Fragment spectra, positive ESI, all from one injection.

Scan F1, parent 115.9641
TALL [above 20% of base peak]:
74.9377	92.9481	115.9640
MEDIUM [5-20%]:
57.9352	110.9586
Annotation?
Likely inorganic or metal-containing ion. (p = 0.80). Retention time: 15 s.

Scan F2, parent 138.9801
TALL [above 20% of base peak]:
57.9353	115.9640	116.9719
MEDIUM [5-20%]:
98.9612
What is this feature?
Likely inorganic or metal-containing ion. (p = 0.80). Retention time: 15 s.

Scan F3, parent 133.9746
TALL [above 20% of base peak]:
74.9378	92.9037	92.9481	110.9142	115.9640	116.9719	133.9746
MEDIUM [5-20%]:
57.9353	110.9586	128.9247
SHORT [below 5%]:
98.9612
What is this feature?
Likely inorganic or metal-containing ion. (p = 0.80). Retention time: 15 s.

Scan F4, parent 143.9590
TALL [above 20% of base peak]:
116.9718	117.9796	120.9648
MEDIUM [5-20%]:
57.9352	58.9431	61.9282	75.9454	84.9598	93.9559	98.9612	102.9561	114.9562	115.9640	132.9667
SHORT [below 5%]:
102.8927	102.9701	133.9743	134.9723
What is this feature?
Likely inorganic or metal-containing ion. (p = 0.80). Retention time: 16 s.

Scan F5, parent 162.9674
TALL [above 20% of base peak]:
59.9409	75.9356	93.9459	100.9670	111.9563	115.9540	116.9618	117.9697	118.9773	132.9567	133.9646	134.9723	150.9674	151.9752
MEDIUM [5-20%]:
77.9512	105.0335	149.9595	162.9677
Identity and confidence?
Likely inorganic or metal-containing ion. (p = 0.80). Retention time: 17 s.

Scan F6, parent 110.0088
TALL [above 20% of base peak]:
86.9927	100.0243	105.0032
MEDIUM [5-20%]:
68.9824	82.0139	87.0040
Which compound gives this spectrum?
Likely magnesium adduct ion: MgC3H4NO2+. (p = 0.96). Retention time: 17 s.

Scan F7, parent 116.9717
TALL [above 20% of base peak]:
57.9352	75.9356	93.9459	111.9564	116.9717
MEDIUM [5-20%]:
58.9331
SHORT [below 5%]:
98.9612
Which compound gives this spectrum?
Likely inorganic or metal-containing ion. (p = 0.80). Retention time: 17 s.

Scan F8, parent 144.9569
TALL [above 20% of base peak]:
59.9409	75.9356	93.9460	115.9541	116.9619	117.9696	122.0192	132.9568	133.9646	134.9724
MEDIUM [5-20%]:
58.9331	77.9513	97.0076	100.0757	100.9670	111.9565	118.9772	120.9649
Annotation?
Mass differences fit CO to 116.9619, CO2 to 100.9670. Retention time: 18 s.

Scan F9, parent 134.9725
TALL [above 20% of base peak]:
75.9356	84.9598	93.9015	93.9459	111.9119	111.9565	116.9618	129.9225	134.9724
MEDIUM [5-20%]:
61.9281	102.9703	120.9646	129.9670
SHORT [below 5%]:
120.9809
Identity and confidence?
Likely inorganic or metal-containing ion. (p = 0.80). Retention time: 19 s.

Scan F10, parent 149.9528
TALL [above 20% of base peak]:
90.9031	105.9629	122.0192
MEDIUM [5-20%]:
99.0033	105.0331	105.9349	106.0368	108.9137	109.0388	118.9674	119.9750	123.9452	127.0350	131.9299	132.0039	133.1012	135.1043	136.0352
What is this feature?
Likely inorganic or metal-containing ion. A better scan would help confirm this. (p = 0.78). Retention time: 20 s.

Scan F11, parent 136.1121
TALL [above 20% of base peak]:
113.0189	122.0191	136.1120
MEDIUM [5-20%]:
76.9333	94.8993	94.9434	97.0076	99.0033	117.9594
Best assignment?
Ion formula probably C9H14N+. Retention time: 21 s.

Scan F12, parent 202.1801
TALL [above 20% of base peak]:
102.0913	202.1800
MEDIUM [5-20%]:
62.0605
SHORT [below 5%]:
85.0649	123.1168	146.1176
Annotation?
Likely 4-Hydroxy-1-(2-hydroxyethyl)-2,2,6,6-tetramethylpiperidine, CC1(C)CC(O)CC(C)(C)N1CCO (C11H23NO2, [M+H]+). Class: Piperidines. (p = 0.78). Retention time: 21 s.
Chance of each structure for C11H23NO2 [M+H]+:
- 4-Hydroxy-1-(2-hydroxyethyl)-2,2,6,6-tetramethylpiperidine, CC1(C)CC(O)CC(C)(C)N1CCO: 0.78
- 1-(2-hydroxyethyl)-2,2,5,6-tetramethylpiperidin-4-ol, CC1C(O)CC(C)(C)N(CCO)C1C: 0.04
- 1-(2-hydroxyethyl)-2,2,5,5-tetramethylpiperidin-4-ol, CC1(C)CN(CCO)C(C)(C)CC1O: 0.04
- other: 0.14
Peak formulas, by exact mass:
- 62.0605 C2H8NO+
- 85.0649 C5H9O+
- 102.0913 C5H12NO+
- 123.1168 C9H15+ (loss of C2H9NO2)
- 146.1176 C7H16NO2+ (loss of C4H8)
- 202.1800 C11H24NO2+ precursor

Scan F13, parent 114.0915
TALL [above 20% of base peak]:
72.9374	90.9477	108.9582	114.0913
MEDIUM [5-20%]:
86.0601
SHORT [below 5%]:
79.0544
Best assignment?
Ion formula probably C6H12NO+. Some main peaks are unassigned, so the spectrum may be mixed. Retention time: 54 s.

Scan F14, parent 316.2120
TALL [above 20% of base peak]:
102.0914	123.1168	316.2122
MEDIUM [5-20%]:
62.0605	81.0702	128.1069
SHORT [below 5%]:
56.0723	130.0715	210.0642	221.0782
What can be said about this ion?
Likely formula C16H29NO5 ([M+H]+, ion C16H30NO5+). (p = 0.89). Retention time: 119 s.
Chance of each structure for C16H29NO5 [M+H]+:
- COC(=O)CCC(=O)OCCN1C(C)(C)CC(O)CC1(C)C: 0.11
- CC1(C)CC(OC(=O)CCCC(=O)O)CC(C)(C)N1CCO (in silico): 0.03
- COC(=O)CCC(=O)OC1CC(C)(C)N(CCO)C(C)(C)C1 (in silico): 0.03
- other: 0.83
Peak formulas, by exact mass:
- 62.0605 C2H8NO+
- 81.0702 C6H9+
- 102.0914 C5H12NO+
- 123.1168 C9H15+
- 128.1069 C7H14NO+
- 316.2122 C16H30NO5+ precursor

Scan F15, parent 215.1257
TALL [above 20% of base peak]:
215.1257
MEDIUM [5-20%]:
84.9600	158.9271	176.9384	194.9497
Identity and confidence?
Likely inorganic or metal-containing ion. A better scan would help confirm this. (p = 0.74). Retention time: 130 s.

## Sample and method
MS platform: Q Exactive
Study design: Environmental samples from many habitats (soil, sediment, water, plants, animals) contributed to the Earth Microbiome Project were profiled by untargeted LC-MS/MS. The design is a cross-habitat survey without a single intervention; blanks and QC mixes are included.
Method: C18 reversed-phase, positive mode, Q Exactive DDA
Run type: blank
Project: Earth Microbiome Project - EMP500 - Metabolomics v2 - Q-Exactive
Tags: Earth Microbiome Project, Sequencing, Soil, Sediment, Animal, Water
